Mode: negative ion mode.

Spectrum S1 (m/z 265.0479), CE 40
62.9629   18; 71.0128   5 (C3H3O2-); 77.0150   19; 87.9232   5; 99.9251   12; 103.9195   8; 112.9843   13; 113.0234   7 (C5H5O3-); 118.9892   37 (C3H4O3P-); 131.0258   10; 147.0206   19 (C5H8O3P-); 149.0364   11 (C5H10O3P-); 152.8926   6; 159.0568   9; 175.0155   47 (C6H8O4P- (C3H6O3 lost)); 181.8965   11; 184.8764   8; 203.0475   13 (C8H12O4P- (CH2O3 lost)); 218.9523   20; 218.9797   20; 219.8448   90; 265.0479   100 (C9H14O7P- (precursor))
Assignment: Ion C9H14O7P-, likely [M-H]- of C9H15O7P; structure open. Likely class: Carboxylic acids and derivatives. Confidence 0.99. Retention time: 2.2 min.
Possible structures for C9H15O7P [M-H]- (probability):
  3-[bis(2-carboxyethyl)phosphoryl]propanoic acid, O=C(O)CCP(=O)(CCC(=O)O)CCC(=O)O: 0.43
  O=C(O)CCC(CP(O)CCC(=O)O)C(=O)O: 0.06
  C=C(CP(=O)(CCC(=O)O)CCC(=O)O)OO: 0.04
  not listed: 0.47

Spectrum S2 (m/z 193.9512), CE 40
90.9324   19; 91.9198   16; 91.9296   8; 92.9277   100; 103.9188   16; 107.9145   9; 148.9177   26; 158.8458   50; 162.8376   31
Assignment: Reads as inorganic or metal-containing ion. Confidence 0.80. The spectrum may be mixed. Retention time: 2.2 min.

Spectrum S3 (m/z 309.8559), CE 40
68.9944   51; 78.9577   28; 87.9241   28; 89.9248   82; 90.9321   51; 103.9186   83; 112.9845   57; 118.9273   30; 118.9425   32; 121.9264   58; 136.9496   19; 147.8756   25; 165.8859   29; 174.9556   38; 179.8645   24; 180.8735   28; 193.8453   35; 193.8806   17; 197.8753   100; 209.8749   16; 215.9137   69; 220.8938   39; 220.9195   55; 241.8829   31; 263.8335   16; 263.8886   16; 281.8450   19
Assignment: Reads as inorganic or metal-containing ion. Confidence 0.80. Retention time: 2.1 min.

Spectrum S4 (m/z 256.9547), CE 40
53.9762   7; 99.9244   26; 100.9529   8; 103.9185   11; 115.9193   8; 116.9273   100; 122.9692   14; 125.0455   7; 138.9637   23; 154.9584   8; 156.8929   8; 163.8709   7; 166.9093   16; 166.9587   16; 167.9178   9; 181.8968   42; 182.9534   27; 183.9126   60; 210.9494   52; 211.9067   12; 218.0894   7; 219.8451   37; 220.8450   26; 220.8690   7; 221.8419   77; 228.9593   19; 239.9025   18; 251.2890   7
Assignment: Reads as inorganic or metal-containing ion. Confidence 0.80. Retention time: 2.2 min.

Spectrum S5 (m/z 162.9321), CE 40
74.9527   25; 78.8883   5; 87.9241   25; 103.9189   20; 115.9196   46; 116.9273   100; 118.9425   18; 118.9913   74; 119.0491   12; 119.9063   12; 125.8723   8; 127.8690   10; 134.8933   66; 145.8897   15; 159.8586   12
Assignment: Reads as inorganic or metal-containing ion. Confidence 0.80. The spectrum may be mixed. Retention time: 2.2 min.

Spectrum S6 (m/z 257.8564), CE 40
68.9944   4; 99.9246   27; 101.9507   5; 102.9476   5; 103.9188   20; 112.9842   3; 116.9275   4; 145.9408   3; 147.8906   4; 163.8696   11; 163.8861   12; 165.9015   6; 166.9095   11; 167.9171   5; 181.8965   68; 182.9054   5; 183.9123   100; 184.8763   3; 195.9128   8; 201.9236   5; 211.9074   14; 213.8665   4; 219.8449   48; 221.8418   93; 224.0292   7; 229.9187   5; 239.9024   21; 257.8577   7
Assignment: Reads as inorganic or metal-containing ion. Confidence 0.80. The spectrum may be mixed. Retention time: 2.2 min.

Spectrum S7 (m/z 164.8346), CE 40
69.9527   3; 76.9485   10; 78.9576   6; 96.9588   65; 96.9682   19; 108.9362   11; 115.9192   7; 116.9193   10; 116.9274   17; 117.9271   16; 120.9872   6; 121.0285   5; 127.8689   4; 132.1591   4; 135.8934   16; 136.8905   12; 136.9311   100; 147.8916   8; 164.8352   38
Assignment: Reads as inorganic or metal-containing ion. Confidence 0.80. The spectrum may be mixed. Retention time: 2.2 min.

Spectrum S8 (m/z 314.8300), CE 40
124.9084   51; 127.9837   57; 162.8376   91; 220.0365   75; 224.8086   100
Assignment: Reads as inorganic or metal-containing ion. Confidence 0.65. The spectrum may be mixed. Retention time: 2.2 min.

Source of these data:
Organism or sample type: Edwardsiella tarda
MS platform: Agilent 6470A
Sample metadata: medium: M9 minimal medium; treatment: exogenous L-arginine; time: 5 h; strain: ATCC 15947; material: Bacterial cells; chromatography: Normal phase; Agilent ZORBAX Eclipse Plus C18 (100 x 2.1 mm, 3.5 µm)
Data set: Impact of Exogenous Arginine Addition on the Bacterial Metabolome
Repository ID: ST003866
